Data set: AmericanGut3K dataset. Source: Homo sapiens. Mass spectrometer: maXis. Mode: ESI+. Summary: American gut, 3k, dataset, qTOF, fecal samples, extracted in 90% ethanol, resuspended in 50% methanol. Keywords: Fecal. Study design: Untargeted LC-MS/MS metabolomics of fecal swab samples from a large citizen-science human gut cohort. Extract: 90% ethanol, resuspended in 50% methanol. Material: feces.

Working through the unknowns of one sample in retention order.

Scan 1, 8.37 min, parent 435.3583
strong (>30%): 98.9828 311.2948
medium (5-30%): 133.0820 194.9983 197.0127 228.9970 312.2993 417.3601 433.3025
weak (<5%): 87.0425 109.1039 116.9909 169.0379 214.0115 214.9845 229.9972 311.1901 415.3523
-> Composition C24H52O4P+; not identified further. This scan alone may not settle the call.

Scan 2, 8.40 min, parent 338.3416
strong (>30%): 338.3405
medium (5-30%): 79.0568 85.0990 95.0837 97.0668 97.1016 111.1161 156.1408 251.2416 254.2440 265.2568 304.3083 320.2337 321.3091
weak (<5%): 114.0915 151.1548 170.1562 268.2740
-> Best ion formula, uncertain: C22H44NO+.

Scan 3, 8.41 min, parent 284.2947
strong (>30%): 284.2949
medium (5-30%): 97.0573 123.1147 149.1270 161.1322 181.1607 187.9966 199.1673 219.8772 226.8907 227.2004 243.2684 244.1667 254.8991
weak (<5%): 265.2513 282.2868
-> Composition C18H38NO+; not identified further.

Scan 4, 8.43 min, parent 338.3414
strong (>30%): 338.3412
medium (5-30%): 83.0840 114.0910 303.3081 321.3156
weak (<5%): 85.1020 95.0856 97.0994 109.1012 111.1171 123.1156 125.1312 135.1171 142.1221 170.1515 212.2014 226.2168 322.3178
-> Neutral losses: NH3 to 321.3156. Tentatively the lipid FA 22:1 amide (C22H43NO, [M+H]+).

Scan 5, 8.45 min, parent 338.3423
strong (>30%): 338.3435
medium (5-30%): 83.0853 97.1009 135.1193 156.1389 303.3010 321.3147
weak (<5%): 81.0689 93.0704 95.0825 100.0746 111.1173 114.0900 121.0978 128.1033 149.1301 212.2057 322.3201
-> Neutral losses: NH3 to 321.3147. Tentatively the lipid FA 22:1 amide (C22H43NO, [M+H]+). This scan alone may not settle the call.

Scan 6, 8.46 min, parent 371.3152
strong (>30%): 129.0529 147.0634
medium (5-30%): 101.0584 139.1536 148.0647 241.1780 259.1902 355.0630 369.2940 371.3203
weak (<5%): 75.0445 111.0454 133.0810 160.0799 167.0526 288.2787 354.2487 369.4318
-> Composition C22H43O4+; not identified further. This scan alone may not settle the call. Much of the strong signal is not assigned to this ion.

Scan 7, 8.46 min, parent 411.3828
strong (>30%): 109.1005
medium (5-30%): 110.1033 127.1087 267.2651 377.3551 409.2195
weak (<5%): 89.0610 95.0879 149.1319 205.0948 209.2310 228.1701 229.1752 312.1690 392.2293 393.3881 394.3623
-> Likely formula C26H50O3 ([M+H]+, ion C26H51O3+). This scan alone may not settle the call.
Candidates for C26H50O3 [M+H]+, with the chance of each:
  0.11 4-(oxolan-2-yl)butan-2-yl octadecanoate, CCCCCCCCCCCCCCCCCC(=O)OC(C)CCC1CCCO1
  0.89 something else

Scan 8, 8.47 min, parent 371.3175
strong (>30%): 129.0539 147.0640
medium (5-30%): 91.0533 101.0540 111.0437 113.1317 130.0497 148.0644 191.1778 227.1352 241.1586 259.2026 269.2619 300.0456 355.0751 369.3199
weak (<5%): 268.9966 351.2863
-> [M+H]+ of C22H42O4; best candidate, uncertain: Di(2-ethylhexyl) adipate, CCCCC(CC)COC(=O)CCCCC(=O)OCC(CC)CCCC. Class: Fatty Acyls.
Candidates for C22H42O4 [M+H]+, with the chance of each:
  0.66 Di(2-ethylhexyl) adipate, CCCCC(CC)COC(=O)CCCCC(=O)OCC(CC)CCCC
  0.05 bis(2,2,4-trimethylpentyl) hexanedioate, CC(C)CC(C)(C)COC(=O)CCCCC(=O)OCC(C)(C)CC(C)C
  0.04 Dioctyl adipate, CCCCCCCCOC(=O)CCCCC(=O)OCCCCCCCC
  0.25 something else

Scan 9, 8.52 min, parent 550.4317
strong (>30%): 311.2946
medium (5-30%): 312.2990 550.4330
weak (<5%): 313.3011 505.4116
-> Best ion formula, uncertain: C29H60NO8+. Another ion of the same compound would help confirm this.

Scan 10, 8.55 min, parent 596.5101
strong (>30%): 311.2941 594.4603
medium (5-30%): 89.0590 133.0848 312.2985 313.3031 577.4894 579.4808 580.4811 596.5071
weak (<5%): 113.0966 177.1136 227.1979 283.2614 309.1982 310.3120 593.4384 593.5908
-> Neutral losses: NH3 to 579.4808. [M+NH4]+ of C32H66O8; a weak lead is CCCCCCCCCCCCCCCCCCOCCOCCOCCOCCOCCOCCOCCO or something close to it.
Candidates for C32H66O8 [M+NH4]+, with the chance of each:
  0.51 CCCCCCCCCCCCCCCCCCOCCOCCOCCOCCOCCOCCOCCO
  0.49 something else

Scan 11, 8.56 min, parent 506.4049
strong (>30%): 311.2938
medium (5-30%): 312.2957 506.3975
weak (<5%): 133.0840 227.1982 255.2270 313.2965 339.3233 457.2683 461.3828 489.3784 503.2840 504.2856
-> Candidate ion formulas, none certain: C27H56NO7+ (score 0.50, explains 52%). The first would be C27H52O7 as [M+NH4]+.

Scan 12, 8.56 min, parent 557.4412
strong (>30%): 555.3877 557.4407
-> Best ion formula, uncertain: C30H62NaO7+. Another ion of the same compound would help confirm this. Much of the strong signal is not assigned to this ion.

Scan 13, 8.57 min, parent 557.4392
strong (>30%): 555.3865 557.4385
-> Best ion formula, uncertain: C30H62NaO7+. Another ion of the same compound would help confirm this. Much of the strong signal is not assigned to this ion.

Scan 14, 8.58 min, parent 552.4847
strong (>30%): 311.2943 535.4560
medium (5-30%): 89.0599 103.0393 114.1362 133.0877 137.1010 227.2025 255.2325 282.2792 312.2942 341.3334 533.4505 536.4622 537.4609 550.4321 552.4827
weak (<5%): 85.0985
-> Neutral losses: NH3 to 535.4560. Main product ions: 535.4560 C30H63O7+, 255.2325 C16H31O2+. Likely formula C30H62O7 ([M+NH4]+, ion C30H66NO7+).

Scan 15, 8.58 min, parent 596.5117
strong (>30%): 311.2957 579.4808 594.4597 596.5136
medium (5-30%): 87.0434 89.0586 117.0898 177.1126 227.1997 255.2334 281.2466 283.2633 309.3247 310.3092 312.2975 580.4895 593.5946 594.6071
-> Low-mass fragments fit 89.0586 C4H9O2+, 87.0434 C4H7O2+. Often a marker: 89.0586 (polyethylene glycol unit); isomers are possible.

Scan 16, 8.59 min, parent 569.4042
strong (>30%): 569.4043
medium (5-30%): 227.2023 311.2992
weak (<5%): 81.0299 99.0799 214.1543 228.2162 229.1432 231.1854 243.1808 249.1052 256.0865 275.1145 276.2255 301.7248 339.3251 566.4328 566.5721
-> Best ion formula, uncertain: C30H58NaO8+. This scan alone may not settle the call.

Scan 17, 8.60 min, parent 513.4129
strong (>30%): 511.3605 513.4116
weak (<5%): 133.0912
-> Best ion formula, uncertain: C28H58NaO6+. Another ion of the same compound would help confirm this.

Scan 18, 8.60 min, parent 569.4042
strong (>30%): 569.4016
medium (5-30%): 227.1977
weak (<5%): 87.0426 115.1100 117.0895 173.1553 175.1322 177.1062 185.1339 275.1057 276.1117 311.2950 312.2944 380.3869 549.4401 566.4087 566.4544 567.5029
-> Best ion formula, uncertain: C30H58NaO8+. This scan alone may not settle the call.

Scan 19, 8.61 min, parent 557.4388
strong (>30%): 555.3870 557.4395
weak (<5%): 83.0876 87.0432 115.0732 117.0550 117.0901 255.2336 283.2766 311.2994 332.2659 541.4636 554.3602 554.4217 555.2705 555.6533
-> Best ion formula, uncertain: C30H62NaO7+. Another ion of the same compound would help confirm this.

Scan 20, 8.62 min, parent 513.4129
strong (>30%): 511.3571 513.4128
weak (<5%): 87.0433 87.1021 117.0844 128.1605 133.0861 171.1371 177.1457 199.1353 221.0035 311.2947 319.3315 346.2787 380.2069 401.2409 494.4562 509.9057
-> Best ion formula, uncertain: C28H58NaO6+. Another ion of the same compound would help confirm this.

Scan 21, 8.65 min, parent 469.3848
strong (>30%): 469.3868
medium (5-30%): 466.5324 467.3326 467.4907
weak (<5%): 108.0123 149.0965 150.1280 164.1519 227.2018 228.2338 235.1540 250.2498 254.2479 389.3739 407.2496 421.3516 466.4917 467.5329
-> Low-mass fragments fit 150.1280 C10H16N+, 149.0965 C10H13O+.

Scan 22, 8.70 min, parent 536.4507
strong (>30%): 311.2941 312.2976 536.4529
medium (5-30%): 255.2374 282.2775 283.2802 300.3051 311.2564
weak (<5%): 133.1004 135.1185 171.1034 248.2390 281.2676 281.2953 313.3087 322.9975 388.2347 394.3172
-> Composition C29H62NO7+; not identified further. This scan alone may not settle the call.

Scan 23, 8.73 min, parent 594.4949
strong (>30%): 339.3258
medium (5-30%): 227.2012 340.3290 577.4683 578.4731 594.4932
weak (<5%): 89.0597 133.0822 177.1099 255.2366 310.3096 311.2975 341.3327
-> Neutral losses: NH3 to 577.4683. Likely formula C32H64O8 ([M+NH4]+, ion C32H68NO8+). Much of the strong signal is not assigned to this ion.

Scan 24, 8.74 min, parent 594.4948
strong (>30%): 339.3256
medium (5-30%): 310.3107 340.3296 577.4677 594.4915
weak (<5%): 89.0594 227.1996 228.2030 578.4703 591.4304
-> Neutral losses: NH3 to 577.4677. Main product ions: 577.4677 C32H65O8+, 310.3107 C20H40NO+. Likely formula C32H64O8 ([M+NH4]+, ion C32H68NO8+). Much of the strong signal is not assigned to this ion.

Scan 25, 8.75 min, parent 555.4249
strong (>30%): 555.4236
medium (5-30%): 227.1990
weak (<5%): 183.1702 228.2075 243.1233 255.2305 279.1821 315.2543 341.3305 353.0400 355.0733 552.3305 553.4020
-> Assigned ions: 315.2543 C18H35O4+, 255.2305 C16H31O2+, 243.1233 C12H19O5+, 227.1990 C14H27O2+. Likely CCCCCCCCCCCC(=O)OCCOCCOCCOCCOCCOCCCCCCCC or a close isomer (C30H60O7, [M+Na]+).
Candidates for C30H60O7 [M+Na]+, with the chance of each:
  0.72 CCCCCCCCCCCC(=O)OCCOCCOCCOCCOCCOCCCCCCCC
  0.28 something else
